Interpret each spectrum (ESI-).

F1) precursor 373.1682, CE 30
strong (>30%): 293.1752 [C17H25O4-]
medium (5-30%): 63.9623 79.9573 80.9650 [HO3S-] 183.1387 [C11H19O2-] 291.1958 [C18H27O3-] 293.2122 [C18H29O3-]
weak (<5%): 96.9599 189.0581 275.1645 275.2020 355.1560
ID: Ion C18H29O6S-, likely [M-H]- of C18H30O6S; structure open. This scan alone may not settle the call. The spectrum may be mixed. tR 278 s.

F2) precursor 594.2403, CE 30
strong (>30%): 514.2830 [C26H44NO7S-]
medium (5-30%): 515.2872
ID: Ion C26H44NO10S2-, likely [M-H]- of C26H45NO10S2; structure open. Class: Steroids and steroid derivatives. tR 278 s.
Ranked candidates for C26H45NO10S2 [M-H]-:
- CC(CCC(=O)NCCS(=O)(=O)O)C1CCC2C3C(OS(=O)(=O)O)CC4CC(O)CCC4(C)C3CC(O)C12C: 0.12
- CC(CCC(=O)NCCS(=O)(=O)O)C1CCC2C3C(OS(=O)(=O)O)C(O)C4CC(O)CCC4(C)C3CCC12C: 0.10
- 3-Sulfocholyltaurine, CC(CCC(=O)NCCS(=O)(=O)O)C1CCC2C3C(O)CC4CC(OS(=O)(=O)O)CCC4(C)C3CC(O)C12C: 0.10
- other: 0.68

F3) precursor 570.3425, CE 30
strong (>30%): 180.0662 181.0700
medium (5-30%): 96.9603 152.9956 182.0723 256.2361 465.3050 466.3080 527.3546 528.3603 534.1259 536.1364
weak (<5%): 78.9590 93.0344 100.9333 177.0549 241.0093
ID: Tyr-CA, CC(CCC(=O)NC(Cc1ccc(O)cc1)C(=O)O)C1CCC2C3C(O)CC4CC(O)CCC4(C)C3CC(O)C12C or a close isomer (C33H49NO7, [M-H]-). tR 279 s.

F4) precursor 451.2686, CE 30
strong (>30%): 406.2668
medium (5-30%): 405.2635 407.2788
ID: Composition C25H39O7-; not identified further. Some main peaks are unassigned, so the spectrum may be mixed. tR 279 s.

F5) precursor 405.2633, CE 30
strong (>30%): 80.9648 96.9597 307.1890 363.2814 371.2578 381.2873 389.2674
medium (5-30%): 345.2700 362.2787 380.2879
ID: Composition C24H37O5-; not identified further. This scan alone may not settle the call. Some main peaks are unassigned, so the spectrum may be mixed. tR 280 s.

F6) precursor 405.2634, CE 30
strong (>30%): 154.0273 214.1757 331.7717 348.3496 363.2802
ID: Tentative composition C24H37O5-. This ion alone may not settle the call. Some main peaks are unassigned, so the spectrum may be mixed. tR 280 s.

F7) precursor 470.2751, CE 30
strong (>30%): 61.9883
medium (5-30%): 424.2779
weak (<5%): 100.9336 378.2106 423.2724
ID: Tentative composition C24H40NO8-. This scan alone may not settle the call. tR 282 s.

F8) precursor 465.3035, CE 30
strong (>30%): 465.3035 [C27H45O4S- precursor]
medium (5-30%): 96.9600 [HO4S-]
weak (<5%): 124.0074 152.9961
ID: [M-H]- of C27H46O4S; a weak lead is cholesterol sulfate, CC(C)CCCC(C)C1CCC2C3CC=C4CC(OS(=O)(=O)O)CCC4(C)C3CCC12C or something close to it. tR 282 s.
Ranked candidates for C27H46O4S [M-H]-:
- cholesterol sulfate, CC(C)CCCC(C)C1CCC2C3CC=C4CC(OS(=O)(=O)O)CCC4(C)C3CCC12C: 0.39
- CC(C)CCCC(C)C1CCC2C3CC=C4C(OS(=O)(=O)O)CCCC4(C)C3CCC12C: 0.12
- CC(CCC(C)(C)C)C1CCC2C3CC=C4CC(OS(=O)(=O)O)CCC4(C)C3CCC12C: 0.07
- CC(C)CCCC(C)C1CC2C3CC=C4CC(OS(=O)(=O)O)CCC4(C)C3CCC2(C)C1: 0.06
- CC(C)CCCC(C)C1CCC2C3CC=C4CCCC(OS(=O)(=O)O)C4(C)C3CCC12C: 0.04
- other: 0.32

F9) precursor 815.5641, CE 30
strong (>30%): 407.2784 [C24H39O5-]
medium (5-30%): 405.2637 [C24H37O5-] 406.2671
weak (<5%): 408.2824
ID: Tentative composition C48H79O10-. Class: Steroids and steroid derivatives. tR 282 s.

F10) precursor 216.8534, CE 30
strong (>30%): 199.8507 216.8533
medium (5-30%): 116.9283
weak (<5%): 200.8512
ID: Reads as inorganic or metal-containing ion. tR 283 s.

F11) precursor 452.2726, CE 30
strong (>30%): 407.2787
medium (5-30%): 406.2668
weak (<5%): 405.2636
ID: Composition C25H39O7-; not identified further. Class: Steroids and steroid derivatives. The selected precursor is its M+1 isotope peak. tR 283 s.

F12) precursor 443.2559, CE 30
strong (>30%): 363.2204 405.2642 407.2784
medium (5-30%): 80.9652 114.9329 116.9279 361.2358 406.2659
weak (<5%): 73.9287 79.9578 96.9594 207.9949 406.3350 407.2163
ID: Composition C24H40ClO5-; not identified further. This scan alone may not settle the call. tR 284 s.

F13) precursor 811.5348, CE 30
strong (>30%): 403.2480 [C24H35O5-] 405.2635 [C24H37O5-]
medium (5-30%): 404.2511 406.2671 407.2790 [C24H39O5-]
ID: Tentative composition C48H75O10-. Class: Steroids and steroid derivatives. tR 284 s.

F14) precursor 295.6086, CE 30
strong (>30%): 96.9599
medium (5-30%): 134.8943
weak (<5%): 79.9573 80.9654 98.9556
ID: Reads as inorganic or metal-containing ion. tR 284 s.

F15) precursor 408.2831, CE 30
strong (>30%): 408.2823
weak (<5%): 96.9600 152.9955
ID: Composition C24H39O5-; not identified further. The selected precursor is its M+1 isotope peak. tR 285 s.

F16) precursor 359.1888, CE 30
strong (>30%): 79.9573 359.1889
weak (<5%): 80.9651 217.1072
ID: Tentative composition C18H31O5S-. tR 285 s.
Ranked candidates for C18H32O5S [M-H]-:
- 12-sulfooctadeca-9,12-dienoic acid, CCCCCC=C(CC=CCCCCCCCC(=O)O)S(=O)(=O)O: 0.41
- other: 0.59

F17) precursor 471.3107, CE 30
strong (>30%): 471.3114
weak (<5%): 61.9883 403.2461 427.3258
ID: Tentative composition C29H43O5-. This scan alone may not settle the call. tR 285 s.

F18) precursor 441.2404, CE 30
strong (>30%): 405.2638 [C24H37O5-]
medium (5-30%): 61.9884 79.9574 80.9653 96.9605 112.9371 116.9283 327.2148 359.2203
weak (<5%): 297.2205 361.0181 368.7460 423.1486
ID: Ion C24H38ClO5-, likely [M+Cl]- of C24H38O5; structure open. Class: Steroids and steroid derivatives. This scan alone may not settle the call. tR 285 s.
Ranked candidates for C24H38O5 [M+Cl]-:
- 3-Dehydrocholic acid, CC(CCC(=O)O)C1CCC2C3C(O)CC4CC(=O)CCC4(C)C3CC(O)C12C: 0.30
- other: 0.70

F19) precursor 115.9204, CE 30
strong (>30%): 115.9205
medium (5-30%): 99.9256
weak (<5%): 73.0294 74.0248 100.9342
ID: Reads as inorganic or metal-containing ion. tR 285 s.

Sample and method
Sample origin: Mus musculus
Mass spectrometer: Thermo Orbitrap Exploris 120
Sample metadata: material: ileal contents; dose: 24 mg/kg; extract: 80% methanol-water; treatment: sodium fluoride (gavage); time: 8 weeks; strain: C57BL/6J
Dataset: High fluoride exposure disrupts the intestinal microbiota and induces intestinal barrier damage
